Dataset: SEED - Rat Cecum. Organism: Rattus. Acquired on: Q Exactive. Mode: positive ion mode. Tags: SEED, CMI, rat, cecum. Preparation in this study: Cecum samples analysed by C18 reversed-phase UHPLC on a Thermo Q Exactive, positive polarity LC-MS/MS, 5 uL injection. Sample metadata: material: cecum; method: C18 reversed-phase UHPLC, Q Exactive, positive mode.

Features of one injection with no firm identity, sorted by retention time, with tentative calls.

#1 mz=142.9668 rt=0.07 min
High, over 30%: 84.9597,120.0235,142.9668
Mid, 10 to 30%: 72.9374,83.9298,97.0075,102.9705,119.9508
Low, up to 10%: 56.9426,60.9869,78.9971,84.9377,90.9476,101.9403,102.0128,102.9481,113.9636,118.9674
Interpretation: Reads as inorganic or metal-containing ion.

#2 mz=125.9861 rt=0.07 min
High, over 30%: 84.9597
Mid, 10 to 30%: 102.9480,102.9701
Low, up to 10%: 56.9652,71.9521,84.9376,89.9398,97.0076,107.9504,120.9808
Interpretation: Reads as inorganic or metal-containing ion.

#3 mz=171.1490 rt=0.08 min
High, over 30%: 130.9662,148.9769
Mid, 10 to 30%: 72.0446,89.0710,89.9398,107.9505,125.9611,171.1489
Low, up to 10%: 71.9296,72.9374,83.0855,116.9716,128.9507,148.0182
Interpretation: Tentative composition C9H19N2O+. Much of the strong signal is not assigned to this ion.

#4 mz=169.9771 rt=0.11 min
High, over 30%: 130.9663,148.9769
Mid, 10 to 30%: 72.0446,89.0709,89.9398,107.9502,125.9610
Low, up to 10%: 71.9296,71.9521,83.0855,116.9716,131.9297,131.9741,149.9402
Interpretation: Reads as inorganic or metal-containing ion.

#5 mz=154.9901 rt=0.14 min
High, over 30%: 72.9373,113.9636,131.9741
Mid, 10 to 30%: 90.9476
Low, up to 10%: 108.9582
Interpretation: Reads as inorganic or metal-containing ion.

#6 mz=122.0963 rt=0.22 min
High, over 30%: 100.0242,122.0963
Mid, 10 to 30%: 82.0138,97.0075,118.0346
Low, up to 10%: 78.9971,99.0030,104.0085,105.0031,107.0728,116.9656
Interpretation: Tentative composition C8H12N+.

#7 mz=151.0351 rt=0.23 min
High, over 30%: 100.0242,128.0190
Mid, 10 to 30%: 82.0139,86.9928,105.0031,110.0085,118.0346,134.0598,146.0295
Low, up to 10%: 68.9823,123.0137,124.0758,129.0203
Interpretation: Reads as magnesium adduct ion (MgC5H7N2O2+).

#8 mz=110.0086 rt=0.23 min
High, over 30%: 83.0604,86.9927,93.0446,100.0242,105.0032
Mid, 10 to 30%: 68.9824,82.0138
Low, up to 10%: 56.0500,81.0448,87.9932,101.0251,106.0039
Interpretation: Reads as magnesium adduct ion (MgC3H4NO2+).

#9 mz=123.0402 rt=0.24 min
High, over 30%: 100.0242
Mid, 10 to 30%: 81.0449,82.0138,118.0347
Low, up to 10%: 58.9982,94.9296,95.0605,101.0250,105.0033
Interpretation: Reads as magnesium adduct ion (MgC4H7N2O+).

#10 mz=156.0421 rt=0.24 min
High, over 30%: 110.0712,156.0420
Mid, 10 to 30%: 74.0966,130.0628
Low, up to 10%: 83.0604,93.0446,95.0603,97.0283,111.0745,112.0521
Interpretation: Reads as inorganic or metal-containing ion. This scan alone may not settle the call.

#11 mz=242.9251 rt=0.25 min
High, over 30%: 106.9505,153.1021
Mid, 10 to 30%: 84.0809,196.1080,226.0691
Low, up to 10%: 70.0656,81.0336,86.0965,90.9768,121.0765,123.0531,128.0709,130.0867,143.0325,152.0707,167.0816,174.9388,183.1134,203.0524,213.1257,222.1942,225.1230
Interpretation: Reads as salt cluster ion (C3HO4F3Na2K+). This scan alone may not settle the call.

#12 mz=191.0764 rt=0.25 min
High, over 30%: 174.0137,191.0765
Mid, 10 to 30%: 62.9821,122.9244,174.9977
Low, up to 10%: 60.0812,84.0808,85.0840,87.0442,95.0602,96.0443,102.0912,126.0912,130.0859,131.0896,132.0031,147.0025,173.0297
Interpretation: Fragments with one fitting formula: 130.0859 C6H12NO2+. Formula: undetermined. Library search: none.

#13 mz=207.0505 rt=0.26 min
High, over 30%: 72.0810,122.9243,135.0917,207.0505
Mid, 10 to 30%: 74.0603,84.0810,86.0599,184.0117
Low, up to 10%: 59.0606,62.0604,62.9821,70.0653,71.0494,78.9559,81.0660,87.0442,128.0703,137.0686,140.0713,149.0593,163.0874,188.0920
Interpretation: Fragments with one fitting formula: 128.0703 C6H10NO2+, 87.0442 C4H7O2+, 86.0599 C4H8NO+, 71.0494 C4H7O+, 59.0606 C2H7N2+. Formula: undetermined. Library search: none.

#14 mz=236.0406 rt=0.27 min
High, over 30%: 236.0406 [C6H12KN3NaO3+ precursor]
Mid, 10 to 30%: 84.0808 [C5H10N+ (CH2KN2NaO3 lost)],165.1016,193.0342 [C5H11KN2NaO2+ (HNCO lost)],218.1025
Low, up to 10%: 55.0548 [C4H7+ (C2H5KN3NaO3 lost)],70.0655 [C4H8N+ (C2H4KN2NaO3 lost)],72.0810 [C4H10N+ (C2H2KN2NaO3 lost)],86.0600 [C4H8NO+ (C2H4KN2NaO2 lost)],86.0964 [C5H12N+ (CKN2NaO3 lost)],101.0598 [C5H9O2+ (CH3KN3NaO lost)],103.9510,122.0238 [C6H4NO2+ (H8KN2NaO lost)],130.0860,149.0115 [C5H6KN2O+ (CH6NNaO2 lost)],153.0793,175.0242 [C5H9KN2NaO+ (CH3NO2 lost)],176.9706,182.0798,190.0968,193.9298,200.0917,207.0169,219.0144 [C6H9KN2NaO3+ (NH3 lost)]
Interpretation: Tentative composition C6H12KN3NaO3+. Another ion of the same compound would help confirm this.

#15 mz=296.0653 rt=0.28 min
High, over 30%: 104.1069 [C5H14NO+ choline]
Mid, 10 to 30%: 86.0964 [C5H12N+],236.9922 [C5H11KO6P+ (C3H9N lost)],296.0654 [C8H20KNO6P+ precursor]
Low, up to 10%: 105.1101
Interpretation: Likely Glycero-3-phosphocholine, C[N+](C)(C)CCOP(=O)([O-])OCC(O)CO (C8H20NO6P, [M+K]+). Likely class: Glycerophospholipids.
Ranked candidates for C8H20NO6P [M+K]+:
- 0.87 Glycero-3-phosphocholine, C[N+](C)(C)CCOP(=O)([O-])OCC(O)CO
- 0.13 something else

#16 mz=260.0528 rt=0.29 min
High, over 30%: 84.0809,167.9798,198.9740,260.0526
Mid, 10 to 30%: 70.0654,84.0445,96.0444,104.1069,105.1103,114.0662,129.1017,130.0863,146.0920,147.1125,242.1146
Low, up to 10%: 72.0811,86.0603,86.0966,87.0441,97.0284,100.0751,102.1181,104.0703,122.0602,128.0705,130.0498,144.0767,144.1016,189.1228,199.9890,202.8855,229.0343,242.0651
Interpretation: Tentative composition C6H15NO8P+. The call may need more than this one scan.
